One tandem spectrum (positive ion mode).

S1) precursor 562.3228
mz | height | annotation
120.0820 | 100 | 
136.0755 | 34 | C8H10NO+
159.0957 | 25 | 
173.1243 | 38 | 
185.0912 | 49 | C8H13N2O3+
201.1220 | 27 | C9H17N2O3+
217.1338 | 55 | C13H17N2O+
245.1310 | 32 | C19H17+
332.1581 | 25 | C17H22N3O4+
415.2470 | 24 | 
Interpretation: Tentative composition C28H44N5O7+. Estimated probability 0.54. It comes off at 239 s.

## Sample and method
Sample origin: Mus musculus
Instrument: maXis
Study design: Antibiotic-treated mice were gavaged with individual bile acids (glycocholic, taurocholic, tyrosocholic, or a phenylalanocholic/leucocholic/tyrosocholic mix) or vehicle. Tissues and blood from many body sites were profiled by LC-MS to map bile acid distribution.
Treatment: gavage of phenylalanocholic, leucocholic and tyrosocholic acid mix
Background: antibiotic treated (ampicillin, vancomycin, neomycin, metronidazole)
Health: healthy
Method: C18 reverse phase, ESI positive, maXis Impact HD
Extract: methanol-water (7:3)
Material: caecum
Data set: Antibiotic Mice All Tissue
